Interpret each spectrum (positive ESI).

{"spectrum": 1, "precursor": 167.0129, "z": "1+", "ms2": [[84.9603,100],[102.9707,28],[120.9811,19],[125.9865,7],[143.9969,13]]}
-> Reads as inorganic or metal-containing ion. It comes off at 240 s.

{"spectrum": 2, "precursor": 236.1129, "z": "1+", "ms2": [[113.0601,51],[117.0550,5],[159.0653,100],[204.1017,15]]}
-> Tentatively triacetin, CC(=O)OCC(COC(C)=O)OC(C)=O (C9H14O6, [M+NH4]+). It comes off at 245 s.
Possible structures for C9H14O6 [M+NH4]+ (probability): triacetin, CC(=O)OCC(COC(C)=O)OC(C)=O 0.59; something else 0.41
Fragment ions: 113.0601 C6H9O2+; 117.0550 C5H9O3+; 159.0653 C7H11O4+ loss of C2H7NO2

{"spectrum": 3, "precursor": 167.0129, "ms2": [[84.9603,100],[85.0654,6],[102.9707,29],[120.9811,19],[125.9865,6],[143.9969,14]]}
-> Reads as inorganic or metal-containing ion. It comes off at 251 s.

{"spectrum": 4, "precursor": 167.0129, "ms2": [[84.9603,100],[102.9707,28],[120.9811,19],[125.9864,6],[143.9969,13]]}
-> Reads as inorganic or metal-containing ion. It comes off at 257 s.

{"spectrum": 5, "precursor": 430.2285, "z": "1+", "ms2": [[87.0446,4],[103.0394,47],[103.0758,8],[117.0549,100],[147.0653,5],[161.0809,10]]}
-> Likely COC(=O)COCCOCCOCCOCCOCCOCCOCC(=O)O (C17H32O11, [M+NH4]+). Class: Carboxylic acids and derivatives. It comes off at 262 s.
Possible structures for C17H32O11 [M+NH4]+ (probability): COC(=O)COCCOCCOCCOCCOCCOCCOCC(=O)O 0.74; something else 0.26
Fragment ions: 87.0446 C4H7O2+; 103.0394 C4H7O3+; 103.0758 C5H11O2+; 117.0549 C5H9O3+ (piece *CCOCC(=O)OC); 147.0653 C6H11O4+; 161.0809 C7H13O4+ (piece *CCOCCOCC(=O)OC)

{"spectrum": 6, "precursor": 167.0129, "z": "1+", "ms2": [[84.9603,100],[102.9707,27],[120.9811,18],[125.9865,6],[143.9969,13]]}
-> Reads as inorganic or metal-containing ion. It comes off at 262 s.

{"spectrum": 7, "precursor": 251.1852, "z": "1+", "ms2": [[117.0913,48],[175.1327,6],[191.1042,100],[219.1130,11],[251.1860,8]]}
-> Ion C12H27O5+, likely [M+H]+ of C12H26O5; structure open. Much of the strong signal is not assigned to this ion. It comes off at 267 s.

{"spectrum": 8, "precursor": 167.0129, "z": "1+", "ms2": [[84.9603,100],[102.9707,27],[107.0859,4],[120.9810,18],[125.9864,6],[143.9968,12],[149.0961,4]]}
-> Reads as inorganic or metal-containing ion. It comes off at 268 s.

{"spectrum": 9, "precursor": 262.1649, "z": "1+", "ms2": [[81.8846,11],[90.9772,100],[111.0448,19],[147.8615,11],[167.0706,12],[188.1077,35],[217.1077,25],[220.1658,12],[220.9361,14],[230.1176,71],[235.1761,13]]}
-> Ion formula probably C12H24NO5+. A better scan would help confirm this. It comes off at 270 s.

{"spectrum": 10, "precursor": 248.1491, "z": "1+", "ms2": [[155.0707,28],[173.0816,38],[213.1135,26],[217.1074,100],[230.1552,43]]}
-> Ion formula probably C11H22NO5+. A better scan would help confirm this. It comes off at 270 s.
Possible structures for C11H18O5 [M+NH4]+ (probability): Necpyrone B, COC1=CC(=O)OC(C(O)CCC(C)O)C1 0.07; Necpyrone D, CCC(O)CC(O)C1CC(OC)=CC(=O)O1 0.07; COC1OC(=O)C(C)C2C(O)CC(CO)C12 0.03; something else 0.83
Fragment ions: 155.0707 C8H11O3+ loss of C3H11NO2; 173.0816 C8H13O4+ loss of C3H9NO; 213.1135 C11H17O4+ loss of H2O + NH3; 217.1074 C10H17O5+ loss of CH5N

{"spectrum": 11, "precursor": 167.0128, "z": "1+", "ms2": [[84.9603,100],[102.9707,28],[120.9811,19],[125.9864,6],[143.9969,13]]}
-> Reads as inorganic or metal-containing ion. It comes off at 274 s.

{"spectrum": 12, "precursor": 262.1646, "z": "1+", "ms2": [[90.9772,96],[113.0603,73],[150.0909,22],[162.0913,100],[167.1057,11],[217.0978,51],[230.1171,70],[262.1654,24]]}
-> Ion formula probably C12H24NO5+. A better scan would help confirm this. It comes off at 275 s.

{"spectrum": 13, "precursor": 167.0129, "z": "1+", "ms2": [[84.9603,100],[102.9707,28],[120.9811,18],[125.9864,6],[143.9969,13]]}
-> Reads as inorganic or metal-containing ion. It comes off at 279 s.

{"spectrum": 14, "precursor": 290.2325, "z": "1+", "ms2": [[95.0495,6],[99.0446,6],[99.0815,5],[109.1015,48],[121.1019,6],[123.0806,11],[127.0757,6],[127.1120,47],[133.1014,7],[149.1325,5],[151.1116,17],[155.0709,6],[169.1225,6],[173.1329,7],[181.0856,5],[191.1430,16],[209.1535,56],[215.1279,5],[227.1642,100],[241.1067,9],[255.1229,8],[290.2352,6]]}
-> Ion formula probably C15H32NO4+. It comes off at 282 s.
Fragment ions: 95.0495 C6H7O+; 99.0446 C5H7O2+; 99.0815 C6H11O+; 109.1015 C8H13+; 121.1019 C9H13+; 123.0806 C8H11O+; 127.0757 C7H11O2+; 127.1120 C8H15O+; 133.1014 C10H13+; 149.1325 C11H17+; 151.1116 C10H15O+; 155.0709 C8H11O3+; 173.1329 C13H17+; 191.1430 C13H19O+ loss of C2H13NO3; 209.1535 C13H21O2+ loss of C2H11NO2; 227.1642 C13H23O3+ loss of C2H9NO; 290.2352 C15H32NO4+ (precursor)

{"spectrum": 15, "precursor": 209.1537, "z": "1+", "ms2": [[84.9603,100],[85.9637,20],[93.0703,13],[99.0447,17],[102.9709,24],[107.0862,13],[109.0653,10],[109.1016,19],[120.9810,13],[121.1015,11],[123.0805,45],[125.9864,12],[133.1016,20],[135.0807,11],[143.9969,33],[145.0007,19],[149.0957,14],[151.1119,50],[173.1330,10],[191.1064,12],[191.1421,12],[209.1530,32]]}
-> The ion is C13H21O2+. A better scan would help confirm this. It comes off at 283 s.

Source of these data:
Source given for the study: environmental samples
Acquired on: Q Exactive
Sample: setting: surface seawater, pier; material: seawater dissolved organic matter; method: acidic mobile phase
Project: 2D-DOM I
